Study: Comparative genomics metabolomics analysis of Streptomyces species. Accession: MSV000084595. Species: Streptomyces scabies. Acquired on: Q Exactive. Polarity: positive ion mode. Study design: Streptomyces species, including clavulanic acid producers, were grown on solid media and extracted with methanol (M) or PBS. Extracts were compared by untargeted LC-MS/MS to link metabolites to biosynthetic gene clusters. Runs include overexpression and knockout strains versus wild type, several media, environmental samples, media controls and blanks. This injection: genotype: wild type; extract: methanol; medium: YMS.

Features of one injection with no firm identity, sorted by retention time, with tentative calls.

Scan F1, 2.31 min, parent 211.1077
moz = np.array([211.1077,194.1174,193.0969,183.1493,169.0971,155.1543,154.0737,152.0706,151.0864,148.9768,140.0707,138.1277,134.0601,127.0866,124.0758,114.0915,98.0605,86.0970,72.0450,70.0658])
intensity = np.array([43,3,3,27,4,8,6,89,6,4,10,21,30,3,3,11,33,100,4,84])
annotation = ["C10H15N2O3+ precursor","","","","C8H13N2O2+ loss of C2H2O","","","C8H10NO2+ loss of C2H5NO","C8H11N2O+ loss of C2H4O2","","C7H10NO2+ loss of C3H5NO","","C8H8NO+ loss of C2H7NO2","","","C6H12NO+ loss of C4H3NO2","C5H8NO+ loss of C5H7NO2","C5H12N+ loss of C5H3NO3","","C4H8N+ loss of C6H7NO3"]
Annotation: [M+H]+ of C10H14N2O3; best candidate, uncertain: CC(=O)NCc1c(CO)cnc(C)c1O.
Structure candidates for C10H14N2O3 [M+H]+, most likely first: CC(=O)NCc1c(CO)cnc(C)c1O 58%; CC(=O)NCc1c(C)cc(C)n(O)c1=O 4%; not listed 38%

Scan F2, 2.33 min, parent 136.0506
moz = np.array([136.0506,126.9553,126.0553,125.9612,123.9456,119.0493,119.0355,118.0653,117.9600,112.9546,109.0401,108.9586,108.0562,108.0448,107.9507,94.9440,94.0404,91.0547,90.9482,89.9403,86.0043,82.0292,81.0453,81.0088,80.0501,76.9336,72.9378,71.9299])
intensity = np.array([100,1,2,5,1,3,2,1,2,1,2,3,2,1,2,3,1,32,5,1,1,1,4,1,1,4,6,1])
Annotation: Likely formula C6H5N3O ([M+H]+, ion C6H6N3O+).

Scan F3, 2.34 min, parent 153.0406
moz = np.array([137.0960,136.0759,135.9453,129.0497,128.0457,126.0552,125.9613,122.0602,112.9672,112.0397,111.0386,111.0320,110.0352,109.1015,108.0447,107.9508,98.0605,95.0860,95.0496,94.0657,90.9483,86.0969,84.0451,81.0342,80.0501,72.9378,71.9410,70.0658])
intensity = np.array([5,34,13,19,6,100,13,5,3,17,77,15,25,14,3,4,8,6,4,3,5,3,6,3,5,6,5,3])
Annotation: Likely formula C5H4N4O2 ([M+H]+, ion C5H5N4O2+). Some main peaks are unassigned, so the spectrum may be mixed.

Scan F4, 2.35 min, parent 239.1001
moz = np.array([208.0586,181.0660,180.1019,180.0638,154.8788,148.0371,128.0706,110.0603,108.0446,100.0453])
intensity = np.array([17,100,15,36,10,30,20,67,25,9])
annotation = ["C8H11NNaO4+ loss of CH5N","","","C7H11NNaO3+ loss of C2H5NO","","C6H7NNaO2+ loss of C3H9NO2","C6H10NO2+ loss of C3H6NNaO2","C6H8NO+ loss of C3H8NNaO3","C6H6NO+ loss of C3H10NNaO3",""]
Annotation: Likely formula C9H16N2O4 ([M+Na]+, ion C9H16N2NaO4+). Class: Carboxylic acids and derivatives. Another ion of the same compound would help confirm this.

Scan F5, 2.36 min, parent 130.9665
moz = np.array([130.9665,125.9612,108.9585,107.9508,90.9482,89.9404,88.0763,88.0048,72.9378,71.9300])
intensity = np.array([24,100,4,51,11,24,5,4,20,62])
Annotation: Reads as inorganic or metal-containing ion.

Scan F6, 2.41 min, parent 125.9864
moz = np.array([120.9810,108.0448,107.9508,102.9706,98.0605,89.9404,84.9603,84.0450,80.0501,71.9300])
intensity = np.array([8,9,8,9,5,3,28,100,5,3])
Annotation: Reads as inorganic or metal-containing ion. This scan alone may not settle the call.

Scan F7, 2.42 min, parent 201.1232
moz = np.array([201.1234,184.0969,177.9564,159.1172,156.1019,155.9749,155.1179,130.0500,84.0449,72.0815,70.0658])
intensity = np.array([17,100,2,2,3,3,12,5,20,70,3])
annotation = ["C9H17N2O3+ precursor","C9H14NO3+ loss of NH3","","","","","C8H15N2O+ loss of CH2O2","C5H8NO3+ loss of C4H9N","C4H6NO+ loss of C5H11NO2","C4H10N+ loss of C5H7NO3",""]
Annotation: Likely formula C9H16N2O3 ([M+H]+, ion C9H17N2O3+). Class: Carboxylic acids and derivatives.
Structure candidates for C9H16N2O3 [M+H]+, most likely first: 2-amino-5-oxo-5-pyrrolidin-1-ylpentanoic acid, NC(CCC(=O)N1CCCC1)C(=O)O (in silico) 19%; not listed 81%

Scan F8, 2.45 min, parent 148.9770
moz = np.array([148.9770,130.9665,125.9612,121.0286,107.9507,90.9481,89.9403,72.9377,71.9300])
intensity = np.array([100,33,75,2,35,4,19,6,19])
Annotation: Reads as inorganic or metal-containing ion.

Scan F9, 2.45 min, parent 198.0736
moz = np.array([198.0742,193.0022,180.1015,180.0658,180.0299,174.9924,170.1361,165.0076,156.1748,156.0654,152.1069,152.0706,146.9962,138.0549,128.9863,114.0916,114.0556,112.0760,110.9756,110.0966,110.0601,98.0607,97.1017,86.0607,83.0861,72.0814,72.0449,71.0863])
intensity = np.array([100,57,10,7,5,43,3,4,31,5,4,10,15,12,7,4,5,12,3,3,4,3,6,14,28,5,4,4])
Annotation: Tentative composition C7H13NNaO4+. This scan alone may not settle the call.

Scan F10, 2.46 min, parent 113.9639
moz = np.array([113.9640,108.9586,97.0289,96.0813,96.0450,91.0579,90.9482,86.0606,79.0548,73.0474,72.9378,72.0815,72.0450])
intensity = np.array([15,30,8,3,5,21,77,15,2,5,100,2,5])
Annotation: Likely iron adduct ion: FeC2H4NO+.

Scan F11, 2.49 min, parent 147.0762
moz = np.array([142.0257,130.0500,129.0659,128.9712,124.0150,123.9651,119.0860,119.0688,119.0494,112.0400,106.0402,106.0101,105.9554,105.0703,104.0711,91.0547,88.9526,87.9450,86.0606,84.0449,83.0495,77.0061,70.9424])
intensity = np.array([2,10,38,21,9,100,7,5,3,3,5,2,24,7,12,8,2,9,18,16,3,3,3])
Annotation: Likely formula C5H10N2O3 ([M+H]+, ion C5H11N2O3+).

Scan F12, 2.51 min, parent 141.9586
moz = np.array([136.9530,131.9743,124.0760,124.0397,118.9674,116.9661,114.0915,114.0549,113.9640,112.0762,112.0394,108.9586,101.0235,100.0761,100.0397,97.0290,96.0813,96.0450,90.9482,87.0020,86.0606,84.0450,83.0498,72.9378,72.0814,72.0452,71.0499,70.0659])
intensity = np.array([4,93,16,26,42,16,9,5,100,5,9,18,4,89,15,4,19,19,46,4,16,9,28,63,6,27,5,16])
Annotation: Likely iron adduct ion: FeC3H4NO2+.

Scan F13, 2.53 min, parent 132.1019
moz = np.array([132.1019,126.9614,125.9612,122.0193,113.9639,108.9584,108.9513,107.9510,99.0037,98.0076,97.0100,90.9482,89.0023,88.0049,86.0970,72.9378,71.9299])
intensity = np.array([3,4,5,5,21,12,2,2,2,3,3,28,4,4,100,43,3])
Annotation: [M+H]+ of C6H13NO2; a weak lead is Leucine, CC(C)CC(N)C(=O)O or something close to it.

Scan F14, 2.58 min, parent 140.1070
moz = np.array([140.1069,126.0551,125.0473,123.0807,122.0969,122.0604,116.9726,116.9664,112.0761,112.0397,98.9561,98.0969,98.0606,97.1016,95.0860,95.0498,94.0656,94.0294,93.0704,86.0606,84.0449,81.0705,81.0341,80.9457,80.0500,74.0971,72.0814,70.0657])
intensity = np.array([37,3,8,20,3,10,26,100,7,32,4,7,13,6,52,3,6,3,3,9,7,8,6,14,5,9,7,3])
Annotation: Composition C8H14NO+; not identified further.

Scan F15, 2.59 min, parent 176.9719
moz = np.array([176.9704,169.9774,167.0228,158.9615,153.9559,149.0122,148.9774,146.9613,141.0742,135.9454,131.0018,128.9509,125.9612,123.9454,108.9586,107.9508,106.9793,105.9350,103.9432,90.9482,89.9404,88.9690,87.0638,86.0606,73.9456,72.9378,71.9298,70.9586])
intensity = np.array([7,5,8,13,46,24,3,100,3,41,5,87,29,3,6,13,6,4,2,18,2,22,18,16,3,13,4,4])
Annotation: Reads as inorganic or metal-containing ion.

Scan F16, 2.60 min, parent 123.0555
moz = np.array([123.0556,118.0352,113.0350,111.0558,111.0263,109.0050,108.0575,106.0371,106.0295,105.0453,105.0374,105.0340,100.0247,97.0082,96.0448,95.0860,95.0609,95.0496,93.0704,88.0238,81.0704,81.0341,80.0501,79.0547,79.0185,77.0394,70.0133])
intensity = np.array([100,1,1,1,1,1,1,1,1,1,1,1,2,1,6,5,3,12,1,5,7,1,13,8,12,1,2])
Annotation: Likely Nicotinamide, NC(=O)c1cccnc1 (C6H6N2O, [M+H]+).

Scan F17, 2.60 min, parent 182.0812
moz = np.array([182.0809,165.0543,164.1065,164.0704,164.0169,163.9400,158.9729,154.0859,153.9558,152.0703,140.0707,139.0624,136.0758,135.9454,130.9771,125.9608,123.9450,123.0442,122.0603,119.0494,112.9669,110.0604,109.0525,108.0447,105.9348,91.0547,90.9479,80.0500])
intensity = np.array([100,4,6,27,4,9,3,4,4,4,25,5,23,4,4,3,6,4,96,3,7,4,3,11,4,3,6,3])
annotation = ["C9H12NO3+ precursor","C9H9O3+ loss of NH3","","C9H10NO2+ loss of H2O","","","","","","C8H10NO2+ loss of CH2O","C7H10NO2+ loss of C2H2O","","C8H10NO+ loss of CH2O2","","","","","C7H7O2+ loss of C2H5NO","C7H8NO+ loss of C2H4O2","","","C6H8NO+ loss of C3H4O2","","C6H6NO+ loss of C3H6O2","","","",""]
Annotation: Likely formula C9H11NO3 ([M+H]+, ion C9H12NO3+).

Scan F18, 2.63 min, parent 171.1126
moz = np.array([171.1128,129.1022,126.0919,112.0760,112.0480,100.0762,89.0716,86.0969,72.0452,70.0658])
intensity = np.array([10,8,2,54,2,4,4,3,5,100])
annotation = ["C8H15N2O2+ precursor","C6H13N2O+ loss of C2H2O","","C6H10NO+ loss of C2H5NO","","C5H10NO+ loss of C3H5NO","C3H9N2O+ loss of C5H6O","","C3H6NO+ loss of C5H9NO","C4H8N+ loss of C4H7NO2"]
Annotation: Likely formula C8H14N2O2 ([M+H]+, ion C8H15N2O2+).

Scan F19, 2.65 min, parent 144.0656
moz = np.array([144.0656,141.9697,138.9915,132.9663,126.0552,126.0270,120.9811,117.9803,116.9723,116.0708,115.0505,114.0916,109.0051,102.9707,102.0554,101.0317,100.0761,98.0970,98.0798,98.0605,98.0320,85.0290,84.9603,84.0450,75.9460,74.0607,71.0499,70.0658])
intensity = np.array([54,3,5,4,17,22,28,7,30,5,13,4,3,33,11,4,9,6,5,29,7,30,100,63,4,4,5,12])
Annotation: Composition C6H10NO3+; not identified further. This scan alone may not settle the call.
